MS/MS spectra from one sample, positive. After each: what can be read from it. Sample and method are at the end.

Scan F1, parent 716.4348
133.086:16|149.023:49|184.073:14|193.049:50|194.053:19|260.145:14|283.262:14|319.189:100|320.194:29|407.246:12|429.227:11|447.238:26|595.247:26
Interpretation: Formula candidates: C38H63NNaO10+ (92% of fragment height). Retention time: 11.1 min.

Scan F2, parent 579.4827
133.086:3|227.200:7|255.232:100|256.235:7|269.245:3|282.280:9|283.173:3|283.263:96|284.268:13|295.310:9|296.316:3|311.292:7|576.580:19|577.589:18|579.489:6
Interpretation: Ion formula probably C32H67O8+. Another ion of the same compound would help confirm this. Confidence 0.72. Retention time: 11.3 min.
Peaks: 227.200 = C14H27O2+; 255.232 = C16H31O2+; 283.263 = C18H35O2+; 311.292 = C20H39O2+; 579.489 = precursor

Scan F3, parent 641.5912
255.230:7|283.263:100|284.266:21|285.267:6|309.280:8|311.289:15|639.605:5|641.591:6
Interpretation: Ion formula probably C39H78NO5+. The selected precursor is its M+1 isotope peak. Confidence 0.51. Retention time: 12.0 min.

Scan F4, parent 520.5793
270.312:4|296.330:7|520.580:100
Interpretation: Ion formula probably C36H74N+. A better scan would help confirm this. Confidence 0.88. Retention time: 12.4 min.
Candidates, with the chance of each: hexadecyl-dimethyl-[(E)-octadec-9-enyl]azanium, CCCCCCCCC=CCCCCCCCC[N+](C)(C)CCCCCCCCCCCCCCCC as [M]+, p=0.33; N-octadec-1-enyloctadecan-1-amine, CCCCCCCCCCCCCCCCC=CNCCCCCCCCCCCCCCCCCC as [M+H]+, p=0.03; none of these, p=0.64
Peaks: 270.312 = C18H40N+; 296.330 = C20H42N+; 520.580 = precursor

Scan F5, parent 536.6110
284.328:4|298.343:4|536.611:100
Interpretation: Composition C37H78N+; not identified further. A better scan would help confirm this. Confidence 0.95. Retention time: 13.8 min.
Candidates, with the chance of each: N-methyl-N-octadecyloctadecan-1-amine, CCCCCCCCCCCCCCCCCCN(C)CCCCCCCCCCCCCCCCCC as [M+H]+, p=0.17; heptadecyl-dimethyl-octadecylazanium, CCCCCCCCCCCCCCCCCC[N+](C)(C)CCCCCCCCCCCCCCCCC as [M]+, p=0.14; none of these, p=0.69
Peaks: 284.328 = C19H42N+; 536.611 = precursor

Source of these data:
Source given for the study: Homo sapiens
Mass spectrometer: maXis
Preparation in this study: Dust extracts analysed by reversed-phase LC on a Bruker maXis QTOF, positive mode data-dependent MS/MS, m/z 50-2000, 16 min gradient.
This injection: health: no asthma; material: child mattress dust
Study: Mattress Dust
